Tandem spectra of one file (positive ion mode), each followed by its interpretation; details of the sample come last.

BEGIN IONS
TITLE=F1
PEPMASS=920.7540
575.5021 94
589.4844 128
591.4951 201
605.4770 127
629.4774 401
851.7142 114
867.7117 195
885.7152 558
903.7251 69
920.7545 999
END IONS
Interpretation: Best ion formula, uncertain: C55H102NO9+. It comes off at 446 s.
Assigned peaks: 575.5021 = C37H67O4+; 589.4844 = C37H65O5+; 605.4770 = C37H65O6+; 867.7117 = C55H95O7+; 885.7152 = C55H97O8+; 903.7251 = C55H99O9+; 920.7545 = C55H102NO9+ (precursor)

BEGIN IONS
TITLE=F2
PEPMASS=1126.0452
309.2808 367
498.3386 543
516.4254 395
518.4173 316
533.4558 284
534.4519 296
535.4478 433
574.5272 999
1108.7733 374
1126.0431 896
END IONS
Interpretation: Best ion formula, uncertain: C70H138N2NaO6+. This ion alone may not settle the call. It comes off at 431 s.

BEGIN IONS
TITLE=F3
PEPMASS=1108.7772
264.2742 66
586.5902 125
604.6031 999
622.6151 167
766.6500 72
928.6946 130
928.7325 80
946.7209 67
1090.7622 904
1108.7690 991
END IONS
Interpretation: Best ion formula, uncertain: C58H110NO18+. A better scan would help confirm this. (p = 0.82). It comes off at 448 s.
Assigned peaks: 622.6151 = C40H80NO3+; 928.7325 = C49H102NO14+; 946.7209 = C52H100NO13+; 1090.7622 = C58H108NO17+; 1108.7690 = C58H110NO18+ (precursor)

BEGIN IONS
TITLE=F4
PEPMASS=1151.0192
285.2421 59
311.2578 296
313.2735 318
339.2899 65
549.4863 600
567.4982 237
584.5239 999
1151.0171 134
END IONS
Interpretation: Composition C70H136NO10+; not identified further. This ion alone may not settle the call. Some main peaks are unassigned, so the spectrum may be mixed. It comes off at 444 s.

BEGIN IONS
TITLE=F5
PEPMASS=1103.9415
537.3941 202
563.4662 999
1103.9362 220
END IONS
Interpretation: Composition C66H128NaO10+; not identified further. This ion alone may not settle the call. Some main peaks are unassigned, so the spectrum may be mixed. It comes off at 441 s.

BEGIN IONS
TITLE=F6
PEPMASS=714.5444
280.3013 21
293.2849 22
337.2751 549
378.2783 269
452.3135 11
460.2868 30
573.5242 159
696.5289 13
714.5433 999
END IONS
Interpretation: Best ion formula, uncertain: C40H77NO7P+. It comes off at 415 s.
Assigned peaks: 293.2849 = C20H37O+; 337.2751 = C21H37O3+; 573.5242 = C38H69O3+; 714.5433 = C40H77NO7P+ (precursor)

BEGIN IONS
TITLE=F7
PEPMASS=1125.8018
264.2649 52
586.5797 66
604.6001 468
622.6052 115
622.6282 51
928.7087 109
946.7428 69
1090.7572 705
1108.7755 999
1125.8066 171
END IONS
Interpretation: C58H113N2O18+; most likely C58H109NO18 as [M+NH4]+. No structure assigned. Class: Sphingolipids. (p = 0.94). It comes off at 449 s.
Assigned peaks: 928.7087 = C52H98NO12+; 1090.7572 = C58H108NO17+; 1108.7755 = C58H110NO18+; 1125.8066 = C58H113N2O18+ (precursor)
Possible structures for C58H109NO18 [M+NH4]+ (probability): CCCCCCCCCCCCCC=CC(O)C(COC1OC(CO)C(OC2OC(CO)C(OC3OC(CO)C(O)C(O)C3O)C(O)C2O)C(O)C1O)NC(=O)CCCCCCCCCCCCCCCCCCCCC, p=0.07; iGb3Cer d18:0/22:1, CCCCCCCCC=CCCCCCCCCCCCC(=O)NC(COC1OC(CO)C(OC2OC(CO)C(O)C(OC3OC(CO)C(O)C(O)C3O)C2O)C(O)C1O)C(O)CCCCCCCCCCCCCCC, p=0.06; CCCCCCCCCCCCCC=CC(O)C(COC1OC(COC2OC(CO)C(OC3OC(CO)C(O)C(O)C3O)C(O)C2O)C(O)C(O)C1O)NC(=O)CCCCCCCCCCCCCCCCCCCCC, p=0.03; none of these, p=0.84

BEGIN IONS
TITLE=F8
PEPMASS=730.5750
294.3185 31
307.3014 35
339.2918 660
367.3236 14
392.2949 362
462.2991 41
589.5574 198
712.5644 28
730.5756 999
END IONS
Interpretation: A weak lead: PE O-36:2, C41H80NO7P, [M+H]+. (p = 0.55). It comes off at 457 s.
Assigned peaks: 307.3014 = C21H39O+; 339.2918 = C21H39O3+; 462.2991 = C23H45NO6P+; 589.5574 = C39H73O3+; 712.5644 = C41H79NO6P+; 730.5756 = C41H81NO7P+ (precursor)

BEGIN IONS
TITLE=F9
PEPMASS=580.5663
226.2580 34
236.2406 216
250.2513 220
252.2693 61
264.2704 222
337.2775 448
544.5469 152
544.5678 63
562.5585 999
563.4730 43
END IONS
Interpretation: C37H74NO3+; most likely C37H73NO3 as [M+H]+. No structure assigned. A better scan would help confirm this. (p = 0.86). It comes off at 462 s.
Assigned peaks: 252.2693 = C17H34N+; 264.2704 = C18H34N+; 544.5469 = C37H70NO+; 562.5585 = C37H72NO2+

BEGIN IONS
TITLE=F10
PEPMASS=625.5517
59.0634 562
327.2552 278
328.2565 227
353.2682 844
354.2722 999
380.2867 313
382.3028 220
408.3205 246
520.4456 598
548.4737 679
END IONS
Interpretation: Composition C37H73N2O5+; not identified further. This ion alone may not settle the call. It comes off at 445 s.

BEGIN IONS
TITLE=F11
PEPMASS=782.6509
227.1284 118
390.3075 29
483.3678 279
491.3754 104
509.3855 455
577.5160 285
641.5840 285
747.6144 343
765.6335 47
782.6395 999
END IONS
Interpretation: Best ion formula, uncertain: C46H88NO8+. It comes off at 456 s.
Assigned peaks: 227.1284 = C12H19O4+; 483.3678 = C28H51O6+; 509.3855 = C30H53O6+; 747.6144 = C46H83O7+

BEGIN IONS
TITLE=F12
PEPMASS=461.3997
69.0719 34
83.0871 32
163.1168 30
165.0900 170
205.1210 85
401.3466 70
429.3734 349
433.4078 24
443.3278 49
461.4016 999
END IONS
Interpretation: Best ion formula, uncertain: C30H53O3+. A better scan would help confirm this. It comes off at 414 s.

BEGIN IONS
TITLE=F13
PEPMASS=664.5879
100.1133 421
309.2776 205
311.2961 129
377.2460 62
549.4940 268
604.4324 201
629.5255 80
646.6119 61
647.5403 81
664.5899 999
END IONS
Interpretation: Best ion formula, uncertain: C41H78NO5+. A better scan would help confirm this. It comes off at 419 s.

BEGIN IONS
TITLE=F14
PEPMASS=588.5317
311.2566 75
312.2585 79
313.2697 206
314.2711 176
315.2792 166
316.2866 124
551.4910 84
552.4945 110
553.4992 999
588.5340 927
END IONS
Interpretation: Best ion formula, uncertain: C38H70NO3+. (p = 0.70). It comes off at 447 s.
Assigned peaks: 314.2711 = C18H36NO3+; 316.2866 = C18H38NO3+; 552.4945 = C38H64O2+•; 553.4992 = C38H65O2+; 588.5340 = C38H70NO3+ (precursor)
Possible structures for C38H66O3 [M+NH4]+ (probability): CCCCCCCCCCCCCCOC(=O)CCC(C)C1CCC2C3CC=C4CC(O)CCC4(C)C3CCC12C, p=0.29; C=CCCCCCCCCC(=O)OCC(C)CCCC(C)C1CCC2C3CCC4CC(O)CCC4(C)C3CCC12C, p=0.03; none of these, p=0.68

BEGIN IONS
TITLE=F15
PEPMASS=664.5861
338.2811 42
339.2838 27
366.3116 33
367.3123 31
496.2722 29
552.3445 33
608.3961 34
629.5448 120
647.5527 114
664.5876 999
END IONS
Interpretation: Composition C41H78NO5+; not identified further. It comes off at 462 s.

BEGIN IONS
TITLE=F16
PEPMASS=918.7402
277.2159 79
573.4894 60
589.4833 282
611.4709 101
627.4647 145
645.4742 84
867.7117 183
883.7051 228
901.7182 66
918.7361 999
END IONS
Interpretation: Best ion formula, uncertain: C55H100NO9+. It comes off at 463 s.
Assigned peaks: 277.2159 = C18H29O2+; 573.4894 = C37H65O4+; 589.4833 = C37H65O5+; 645.4742 = C39H65O7+; 883.7051 = C55H95O8+; 901.7182 = C55H97O9+; 918.7361 = C55H100NO9+ (precursor)

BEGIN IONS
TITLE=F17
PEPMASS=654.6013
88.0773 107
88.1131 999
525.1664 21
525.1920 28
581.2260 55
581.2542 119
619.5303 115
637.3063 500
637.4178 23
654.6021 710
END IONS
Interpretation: Best ion formula, uncertain: C40H80NO5+. (p = 0.72). It comes off at 445 s.

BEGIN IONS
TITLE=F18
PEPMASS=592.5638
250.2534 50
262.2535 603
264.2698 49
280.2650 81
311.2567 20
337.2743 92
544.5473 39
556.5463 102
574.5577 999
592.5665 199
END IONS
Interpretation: A weak lead: Cer 38:2;O2, C38H73NO3, [M+H]+. (p = 0.59). It comes off at 452 s.
Assigned peaks: 250.2534 = C17H32N+; 262.2535 = C18H32N+; 264.2698 = C18H34N+; 280.2650 = C18H34NO+; 337.2743 = C21H37O3+; 556.5463 = C38H70NO+; 574.5577 = C38H72NO2+; 592.5665 = C38H74NO3+ (precursor)

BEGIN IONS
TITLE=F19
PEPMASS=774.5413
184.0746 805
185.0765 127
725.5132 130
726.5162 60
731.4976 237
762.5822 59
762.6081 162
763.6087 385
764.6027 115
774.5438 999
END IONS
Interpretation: Best ion formula, uncertain: C43H78NNaO7P+. Class: Glycerophospholipids. A better scan would help confirm this. (p = 0.68). It comes off at 423 s.
Assigned peaks: 731.4976 = C41H73NaO7P+; 774.5438 = C43H78NNaO7P+ (precursor)

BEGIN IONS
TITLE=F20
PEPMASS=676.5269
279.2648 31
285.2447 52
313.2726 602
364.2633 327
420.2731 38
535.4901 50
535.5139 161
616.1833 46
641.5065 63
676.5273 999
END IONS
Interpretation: A weak lead: PE O-32:1, C37H74NO7P, [M+H]+. (p = 0.61). It comes off at 420 s.
Assigned peaks: 285.2447 = C17H33O3+; 313.2726 = C19H37O3+; 676.5273 = C37H75NO7P+ (precursor)

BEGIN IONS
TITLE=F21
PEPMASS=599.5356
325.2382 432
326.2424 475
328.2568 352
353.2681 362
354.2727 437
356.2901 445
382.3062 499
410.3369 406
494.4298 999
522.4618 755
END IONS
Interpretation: Composition C35H71N2O5+; not identified further. This ion alone may not settle the call. It comes off at 440 s.

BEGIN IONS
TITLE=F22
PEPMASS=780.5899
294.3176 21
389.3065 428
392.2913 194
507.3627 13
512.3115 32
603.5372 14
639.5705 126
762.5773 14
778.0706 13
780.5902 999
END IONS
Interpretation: A weak lead: PE O-40:5, C45H82NO7P, [M+H]+. (p = 0.52). It comes off at 456 s.
Assigned peaks: 294.3176 = C20H40N+; 389.3065 = C25H41O3+; 392.2913 = C20H43NO4P+; 639.5705 = C43H75O3+; 780.5902 = C45H83NO7P+ (precursor)

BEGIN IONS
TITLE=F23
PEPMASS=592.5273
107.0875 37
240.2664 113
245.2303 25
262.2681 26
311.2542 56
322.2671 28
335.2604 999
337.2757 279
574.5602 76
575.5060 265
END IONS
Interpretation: C37H70NO4+; most likely C37H66O4 as [M+NH4]+. No structure assigned. Class: Glycerolipids. (p = 0.84). It comes off at 462 s.
Assigned peaks: 335.2604 = C21H35O3+; 337.2757 = C21H37O3+; 575.5060 = C37H67O4+

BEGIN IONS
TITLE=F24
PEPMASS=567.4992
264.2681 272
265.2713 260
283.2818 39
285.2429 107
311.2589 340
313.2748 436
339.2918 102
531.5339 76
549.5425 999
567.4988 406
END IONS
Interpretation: Composition C35H67O5+; not identified further. Some main peaks are unassigned, so the spectrum may be mixed. It comes off at 442 s.

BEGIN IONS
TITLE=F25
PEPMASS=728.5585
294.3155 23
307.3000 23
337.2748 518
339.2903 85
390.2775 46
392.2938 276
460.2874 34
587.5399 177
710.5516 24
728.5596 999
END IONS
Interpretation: A weak lead: PE O-36:3, C41H78NO7P, [M+H]+. (p = 0.52). It comes off at 438 s.
Assigned peaks: 294.3155 = C20H40N+; 307.3000 = C21H39O+; 337.2748 = C21H37O3+; 339.2903 = C21H39O3+; 390.2775 = C20H41NO4P+; 587.5399 = C39H71O3+; 710.5516 = C41H77NO6P+; 728.5596 = C41H79NO7P+ (precursor)

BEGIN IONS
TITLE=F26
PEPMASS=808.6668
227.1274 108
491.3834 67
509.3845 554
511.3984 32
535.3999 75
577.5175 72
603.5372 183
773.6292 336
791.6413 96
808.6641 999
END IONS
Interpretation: Best ion formula, uncertain: C48H90NO8+. It comes off at 460 s.
Assigned peaks: 227.1274 = C12H19O4+; 509.3845 = C30H53O6+; 511.3984 = C30H55O6+; 535.3999 = C32H55O6+; 577.5175 = C37H69O4+; 603.5372 = C39H71O4+; 773.6292 = C48H85O7+; 791.6413 = C48H87O8+; 808.6641 = C48H90NO8+ (precursor)

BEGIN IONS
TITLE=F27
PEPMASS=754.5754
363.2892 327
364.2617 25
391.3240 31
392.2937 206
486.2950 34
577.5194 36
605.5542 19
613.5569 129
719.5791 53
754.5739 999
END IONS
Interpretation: A weak lead: PE O-38:4, C43H80NO7P, [M+H]+. (p = 0.58). It comes off at 448 s.
Assigned peaks: 363.2892 = C23H39O3+; 364.2617 = C18H39NO4P+; 577.5194 = C37H69O4+; 613.5569 = C41H73O3+; 754.5739 = C43H81NO7P+ (precursor)

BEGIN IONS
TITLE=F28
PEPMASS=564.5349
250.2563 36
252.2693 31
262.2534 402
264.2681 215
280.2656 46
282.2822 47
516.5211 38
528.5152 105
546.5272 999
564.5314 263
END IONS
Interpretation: A weak lead: Cer 36:2;O2, C36H69NO3, [M+H]+. (p = 0.58). It comes off at 419 s.
Assigned peaks: 262.2534 = C18H32N+; 264.2681 = C18H34N+; 280.2656 = C18H34NO+; 528.5152 = C36H66NO+; 546.5272 = C36H68NO2+; 564.5314 = C36H70NO3+ (precursor)

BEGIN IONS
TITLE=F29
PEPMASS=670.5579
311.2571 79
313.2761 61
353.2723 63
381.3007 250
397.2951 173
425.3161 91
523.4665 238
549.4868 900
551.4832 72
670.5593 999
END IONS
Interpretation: Best ion formula, uncertain: C39H76NO7+. It comes off at 445 s.
Assigned peaks: 311.2571 = C19H35O3+; 313.2761 = C19H37O3+; 381.3007 = C23H41O4+; 397.2951 = C23H41O5+; 425.3161 = C24H43NO5+•; 549.4868 = C35H65O4+; 551.4832 = C38H63O2+; 670.5593 = C39H76NO7+ (precursor)

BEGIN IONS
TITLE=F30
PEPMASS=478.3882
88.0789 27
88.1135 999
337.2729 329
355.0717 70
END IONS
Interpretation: Best ion formula, uncertain: C29H52NO4+. It comes off at 436 s.

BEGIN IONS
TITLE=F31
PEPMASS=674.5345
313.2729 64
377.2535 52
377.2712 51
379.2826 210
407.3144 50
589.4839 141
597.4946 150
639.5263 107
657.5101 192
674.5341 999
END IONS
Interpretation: Best ion formula, uncertain: C41H72NO6+. A better scan would help confirm this. (p = 0.77). It comes off at 442 s.
Assigned peaks: 313.2729 = C19H37O3+; 377.2712 = C23H37O4+; 407.3144 = C25H43O4+; 589.4839 = C37H65O5+; 639.5263 = C41H69NO4+•; 657.5101 = C41H69O6+; 674.5341 = C41H72NO6+ (precursor)

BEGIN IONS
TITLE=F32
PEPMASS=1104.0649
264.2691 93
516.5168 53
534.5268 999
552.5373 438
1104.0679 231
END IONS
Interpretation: Best ion formula, uncertain: C70H139N2O6+. Some main peaks are unassigned, so the spectrum may be mixed. It comes off at 428 s.

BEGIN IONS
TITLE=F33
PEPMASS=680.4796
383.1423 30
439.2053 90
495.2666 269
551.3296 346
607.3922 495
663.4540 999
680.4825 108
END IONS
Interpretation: [M+NH4]+ of C42H63O4P; best candidate, uncertain: Tris(2,4-di-tert-butylphenyl)phosphate, CC(C)(C)c1ccc(OP(=O)(Oc2ccc(C(C)(C)C)cc2C(C)(C)C)Oc2ccc(C(C)(C)C)cc2C(C)(C)C)c(C(C)(C)C)c1. Class: Organic phosphoric acids and derivatives. (p = 0.65). It comes off at 452 s.
Assigned peaks: 439.2053 = C26H32O4P+; 495.2666 = C30H40O4P+; 551.3296 = C34H48O4P+; 607.3922 = C38H56O4P+; 663.4540 = C42H64O4P+; 680.4825 = C42H67NO4P+ (precursor)
Possible structures for C42H63O4P [M+NH4]+ (probability): Tris(2,4-di-tert-butylphenyl)phosphate, CC(C)(C)c1ccc(OP(=O)(Oc2ccc(C(C)(C)C)cc2C(C)(C)C)Oc2ccc(C(C)(C)C)cc2C(C)(C)C)c(C(C)(C)C)c1, p=0.65; tris(3,5-ditert-butylphenyl) phosphate, CC(C)(C)c1cc(OP(=O)(Oc2cc(C(C)(C)C)cc(C(C)(C)C)c2)Oc2cc(C(C)(C)C)cc(C(C)(C)C)c2)cc(C(C)(C)C)c1, p=0.04; none of these, p=0.31

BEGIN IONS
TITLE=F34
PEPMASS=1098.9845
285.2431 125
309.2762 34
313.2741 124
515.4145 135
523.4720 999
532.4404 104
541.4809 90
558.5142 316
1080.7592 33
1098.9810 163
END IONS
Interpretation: Composition C66H132NO10+; not identified further. This ion alone may not settle the call. Some main peaks are unassigned, so the spectrum may be mixed. It comes off at 441 s.

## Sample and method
Method: positive ion mode
Run type: pooled QC
Title: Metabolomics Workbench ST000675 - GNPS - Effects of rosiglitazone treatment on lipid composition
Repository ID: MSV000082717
